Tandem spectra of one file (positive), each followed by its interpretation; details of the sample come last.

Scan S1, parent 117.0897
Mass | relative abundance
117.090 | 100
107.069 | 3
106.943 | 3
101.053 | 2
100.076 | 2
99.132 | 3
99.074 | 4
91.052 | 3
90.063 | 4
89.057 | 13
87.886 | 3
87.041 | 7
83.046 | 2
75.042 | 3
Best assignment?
Precursor loses C2H4 to 89.057, C3H6 to 75.042. No formula scored well. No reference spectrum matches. RT 3.4 min.

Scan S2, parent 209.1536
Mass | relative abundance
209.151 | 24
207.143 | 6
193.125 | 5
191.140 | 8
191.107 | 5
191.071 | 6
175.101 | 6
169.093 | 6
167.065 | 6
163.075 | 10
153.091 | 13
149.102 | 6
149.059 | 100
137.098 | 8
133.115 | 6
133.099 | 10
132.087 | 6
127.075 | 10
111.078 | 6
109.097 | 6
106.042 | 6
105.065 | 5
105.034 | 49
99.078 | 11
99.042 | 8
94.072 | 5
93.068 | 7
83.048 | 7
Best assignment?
Best ion formula, uncertain: C13H21O2+. Some main peaks are unassigned, so the spectrum may be mixed. RT 3.5 min.

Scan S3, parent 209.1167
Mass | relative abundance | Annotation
209.117 | 12 | precursor
196.082 | 7 | 
192.147 | 5 | 
191.082 | 7 | 
190.135 | 5 | 
173.128 | 6 | 
173.094 | 7 | C12H13O+ loss of 2 H2O
167.069 | 10 | C9H11O3+ loss of C3H6
153.090 | 8 | C9H13O2+ loss of C3H4O
152.073 | 11 | 
151.112 | 8 | C10H15O+ loss of C2H2O2
151.071 | 8 | 
150.096 | 7 | 
150.067 | 6 | 
149.060 | 100 | C9H9O2+ loss of C3H8O
148.920 | 6 | 
135.076 | 5 | 
133.094 | 6 | 
125.060 | 6 | C7H9O2+ loss of C5H8O
121.060 | 5 | 
119.088 | 7 | 
117.066 | 6 | 
112.043 | 6 | 
111.040 | 6 | 
109.061 | 6 | 
105.032 | 41 | 
104.993 | 6 | 
95.051 | 6 | 
Annotation?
Ion C12H17O3+, likely [M+H]+ of C12H16O3; structure open. RT 3.3 min.
Ranked candidates for C12H16O3 [M+H]+: 2-propan-2-yloxyethyl benzoate, CC(C)OCCOC(=O)c1ccccc1: 20% | other: 80%

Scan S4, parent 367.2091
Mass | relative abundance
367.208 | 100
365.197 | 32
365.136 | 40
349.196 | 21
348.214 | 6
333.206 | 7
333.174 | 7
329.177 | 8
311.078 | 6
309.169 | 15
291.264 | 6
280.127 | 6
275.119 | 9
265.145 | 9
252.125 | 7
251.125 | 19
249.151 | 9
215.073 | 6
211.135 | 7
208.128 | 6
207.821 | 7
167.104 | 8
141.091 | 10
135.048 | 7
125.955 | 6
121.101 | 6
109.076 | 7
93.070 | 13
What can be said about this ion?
Best ion formula, uncertain: C18H32NaO6+. A better scan would help confirm this. RT 3.5 min.

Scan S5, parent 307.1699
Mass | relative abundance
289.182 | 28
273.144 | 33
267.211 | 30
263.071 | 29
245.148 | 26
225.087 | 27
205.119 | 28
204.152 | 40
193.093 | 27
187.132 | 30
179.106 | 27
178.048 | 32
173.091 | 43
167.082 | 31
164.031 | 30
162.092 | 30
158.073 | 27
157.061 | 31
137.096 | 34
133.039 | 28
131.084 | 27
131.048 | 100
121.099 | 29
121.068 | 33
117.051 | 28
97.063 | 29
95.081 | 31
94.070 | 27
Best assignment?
Small ions: 137.096 C9H13O+. No formula scored well. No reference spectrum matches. RT 3.7 min.

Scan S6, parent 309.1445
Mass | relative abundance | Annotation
309.145 | 100 | precursor
307.153 | 20 | 
302.187 | 5 | 
293.216 | 5 | 
292.136 | 23 | 
291.195 | 7 | 
291.169 | 9 | 
291.134 | 100 | C15H19N2O4+ loss of H2O
275.196 | 7 | 
274.129 | 10 | C15H18N2O3+•
273.129 | 11 | 
244.144 | 5 | 
227.168 | 6 | 
227.117 | 6 | C14H15N2O+ loss of CH6O4
221.955 | 6 | 
215.091 | 5 | C10H15O5+ loss of C5H6N2
191.065 | 6 | C6H11N2O5+
189.110 | 7 | C9H17O4+
179.044 | 6 | C8H7N2O3+
167.105 | 13 | C10H15O2+
152.119 | 6 | 
152.014 | 5 | 
147.082 | 5 | 
125.062 | 5 | 
123.078 | 7 | 
121.039 | 13 | C6H5N2O+
109.064 | 5 | C7H9O+
97.027 | 5 | C5H5O2+
Annotation?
Best ion formula, uncertain: C15H21N2O5+. RT 3.2 min.

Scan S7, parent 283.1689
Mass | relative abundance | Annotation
283.170 | 47 | precursor
281.220 | 7 | 
281.146 | 3 | 
264.153 | 3 | 
250.109 | 4 | 
193.159 | 3 | 
189.128 | 18 | 
187.108 | 3 | 
183.105 | 3 | 
171.116 | 5 | C13H15+
156.928 | 4 | 
155.105 | 5 | C9H15O2+
151.033 | 3 | 
149.136 | 3 | 
149.072 | 3 | 
147.077 | 12 | 
143.109 | 3 | 
139.107 | 5 | 
137.056 | 3 | 
134.066 | 3 | 
133.064 | 10 | C9H9O+
117.067 | 3 | 
109.052 | 3 | 
108.051 | 8 | 
107.048 | 100 | C7H7O+
106.987 | 4 | 
95.048 | 3 | 
91.058 | 3 | 
Best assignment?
Ion C19H23O2+, likely [M+H]+ of C19H22O2; structure open. RT 3.7 min.

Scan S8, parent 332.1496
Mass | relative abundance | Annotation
316.140 | 2 | 
315.125 | 2 | 
314.160 | 2 | 
313.159 | 2 | 
298.253 | 2 | 
295.191 | 3 | 
279.197 | 2 | 
277.220 | 2 | 
257.127 | 2 | 
240.193 | 2 | 
224.107 | 2 | 
193.024 | 2 | 
177.095 | 2 | 
151.064 | 3 | 
150.063 | 23 | 
149.059 | 100 | C9H9O2+
148.985 | 2 | 
143.067 | 3 | 
141.159 | 2 | 
138.837 | 2 | 
135.085 | 2 | 
119.069 | 2 | 
113.079 | 2 | 
111.079 | 3 | 
106.035 | 2 | 
105.033 | 12 | C7H5O+
97.064 | 3 | 
89.079 | 2 | 
What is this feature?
Best ion formula, uncertain: C18H22NO5+. A better scan would help confirm this. RT 3.8 min.

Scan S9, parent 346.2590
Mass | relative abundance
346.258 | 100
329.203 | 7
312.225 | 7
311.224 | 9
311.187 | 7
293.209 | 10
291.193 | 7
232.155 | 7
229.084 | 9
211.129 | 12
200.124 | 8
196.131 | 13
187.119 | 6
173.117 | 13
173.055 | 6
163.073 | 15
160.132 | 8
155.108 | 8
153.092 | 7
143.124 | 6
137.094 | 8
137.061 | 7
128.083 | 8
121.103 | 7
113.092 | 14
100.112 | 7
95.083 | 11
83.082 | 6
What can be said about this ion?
Best ion formula, uncertain: C18H36NO5+. A better scan would help confirm this. RT 3.6 min.

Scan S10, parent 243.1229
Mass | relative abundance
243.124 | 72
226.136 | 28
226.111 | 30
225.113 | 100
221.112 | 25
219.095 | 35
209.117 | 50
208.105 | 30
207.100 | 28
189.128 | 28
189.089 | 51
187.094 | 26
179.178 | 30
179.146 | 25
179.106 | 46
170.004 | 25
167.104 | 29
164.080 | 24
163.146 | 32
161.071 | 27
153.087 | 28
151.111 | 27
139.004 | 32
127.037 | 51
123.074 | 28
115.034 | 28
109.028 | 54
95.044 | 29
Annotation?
Precursor loses 2 H2O to 207.100, 3 H2O to 189.089, CH2O2 + H2O to 179.106. No formula scored well. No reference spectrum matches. RT 3.6 min.

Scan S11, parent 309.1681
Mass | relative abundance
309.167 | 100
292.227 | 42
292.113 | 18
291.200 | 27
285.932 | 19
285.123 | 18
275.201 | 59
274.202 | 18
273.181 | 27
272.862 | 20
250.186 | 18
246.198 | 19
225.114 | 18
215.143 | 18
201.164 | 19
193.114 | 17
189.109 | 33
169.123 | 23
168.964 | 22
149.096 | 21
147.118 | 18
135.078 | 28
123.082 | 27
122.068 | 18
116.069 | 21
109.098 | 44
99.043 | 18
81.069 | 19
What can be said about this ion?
Best ion formula, uncertain: C17H25O5+. The call may need more than this one scan. Some main peaks are unassigned, so the spectrum may be mixed. RT 3.6 min.

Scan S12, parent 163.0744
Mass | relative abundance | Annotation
163.074 | 78 | precursor
145.011 | 14 | 
142.983 | 27 | 
141.046 | 38 | 
123.129 | 3 | 
117.069 | 25 | C9H9+ loss of CH2O2
105.033 | 100 | C7H5O+ loss of C3H6O
What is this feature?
Ion C10H11O2+, likely [M+H]+ of C10H10O2; structure open. A better scan would help confirm this. RT 3.3 min.
Ranked candidates for C10H10O2 [M+H]+: Benzoylacetone, CC(=O)CC(=O)c1ccccc1: 25% | 1-(7-methoxycyclohepta-1,3,4,6-tetraen-1-yl)ethanone, COC1=CC=C=CC=C1C(C)=O: 9% | Allyl benzoate, C=CCOC(=O)c1ccccc1: 9% | other: 57%

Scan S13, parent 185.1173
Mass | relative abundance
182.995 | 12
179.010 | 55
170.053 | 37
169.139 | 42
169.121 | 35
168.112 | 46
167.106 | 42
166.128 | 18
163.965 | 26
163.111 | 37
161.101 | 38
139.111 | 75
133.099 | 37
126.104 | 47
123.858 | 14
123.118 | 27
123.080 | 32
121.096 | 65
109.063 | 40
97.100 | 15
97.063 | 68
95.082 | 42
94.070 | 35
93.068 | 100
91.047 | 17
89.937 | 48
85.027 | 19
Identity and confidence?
Ion C10H17O3+, likely [M+H]+ of C10H16O3; structure open. Some main peaks are unassigned, so the spectrum may be mixed. RT 3.6 min.

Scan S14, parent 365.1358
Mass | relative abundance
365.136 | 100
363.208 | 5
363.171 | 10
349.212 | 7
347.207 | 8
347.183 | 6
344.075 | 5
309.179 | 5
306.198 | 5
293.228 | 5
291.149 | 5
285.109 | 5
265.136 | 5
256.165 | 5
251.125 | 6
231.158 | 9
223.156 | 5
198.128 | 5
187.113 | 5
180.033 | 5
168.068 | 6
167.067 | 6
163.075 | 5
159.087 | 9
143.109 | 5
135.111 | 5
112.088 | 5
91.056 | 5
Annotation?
Best ion formula, uncertain: C20H22NaO5+. This ion alone may not settle the call. RT 3.5 min.

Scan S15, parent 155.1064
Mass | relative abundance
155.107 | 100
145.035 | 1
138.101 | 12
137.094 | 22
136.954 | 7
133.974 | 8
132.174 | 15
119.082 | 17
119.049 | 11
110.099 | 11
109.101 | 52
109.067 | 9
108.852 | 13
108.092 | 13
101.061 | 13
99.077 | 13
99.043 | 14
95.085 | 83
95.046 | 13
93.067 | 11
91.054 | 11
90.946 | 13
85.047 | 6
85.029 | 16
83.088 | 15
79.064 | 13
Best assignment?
Composition C9H15O2+; not identified further. RT 3.6 min.

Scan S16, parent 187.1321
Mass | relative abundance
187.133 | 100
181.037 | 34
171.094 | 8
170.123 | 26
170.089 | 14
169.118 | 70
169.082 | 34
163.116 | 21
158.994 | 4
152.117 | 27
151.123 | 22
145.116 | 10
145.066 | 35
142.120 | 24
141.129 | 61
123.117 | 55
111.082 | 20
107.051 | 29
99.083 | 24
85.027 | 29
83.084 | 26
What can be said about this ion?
Composition C10H19O3+; not identified further. A better scan would help confirm this. RT 3.6 min.

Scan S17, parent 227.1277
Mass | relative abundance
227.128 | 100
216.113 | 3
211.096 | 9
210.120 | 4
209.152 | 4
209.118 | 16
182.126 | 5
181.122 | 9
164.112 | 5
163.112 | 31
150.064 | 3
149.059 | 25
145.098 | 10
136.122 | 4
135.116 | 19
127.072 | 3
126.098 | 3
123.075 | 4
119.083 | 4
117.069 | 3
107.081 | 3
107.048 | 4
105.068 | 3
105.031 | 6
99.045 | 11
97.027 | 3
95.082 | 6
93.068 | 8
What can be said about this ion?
Composition C12H19O4+; not identified further. A better scan would help confirm this. RT 3.7 min.

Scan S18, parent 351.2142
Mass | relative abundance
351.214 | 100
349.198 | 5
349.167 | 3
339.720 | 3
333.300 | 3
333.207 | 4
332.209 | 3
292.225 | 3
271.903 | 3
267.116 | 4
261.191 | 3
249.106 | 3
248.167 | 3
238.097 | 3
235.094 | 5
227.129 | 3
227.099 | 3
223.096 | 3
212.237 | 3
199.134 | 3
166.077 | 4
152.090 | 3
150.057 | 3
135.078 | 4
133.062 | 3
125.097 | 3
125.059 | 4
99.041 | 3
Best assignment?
Best ion formula, uncertain: C18H32NaO5+. This ion alone may not settle the call. RT 3.4 min.

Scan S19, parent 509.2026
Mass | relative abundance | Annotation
491.268 | 2 | 
489.276 | 1 | 
415.188 | 1 | 
363.206 | 1 | 
358.143 | 2 | 
349.172 | 1 | 
344.216 | 1 | 
344.103 | 2 | 
343.103 | 21 | 
325.096 | 7 | 
303.089 | 2 | 
289.215 | 2 | 
267.124 | 2 | 
241.069 | 2 | 
233.081 | 2 | 
199.061 | 9 | C9H11O5+
185.112 | 1 | 
183.051 | 2 | 
182.053 | 12 | 
181.050 | 100 | C9H9O4+
177.090 | 2 | 
175.114 | 1 | 
155.069 | 3 | 
151.039 | 2 | 
149.059 | 1 | 
140.045 | 3 | 
127.038 | 3 | 
109.025 | 1 | 
What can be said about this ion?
Ion C25H33O11+, likely [M+H]+ of C25H32O11; structure open. Class: Tannins. A better scan would help confirm this. RT 3.4 min.

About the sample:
Species: Homo sapiens
Instrument: maXis
Preparation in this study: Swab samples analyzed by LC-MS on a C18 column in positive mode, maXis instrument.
Material: skin swab, head
Method: C18 column, positive mode, maXis
Data set: Surferbiome London
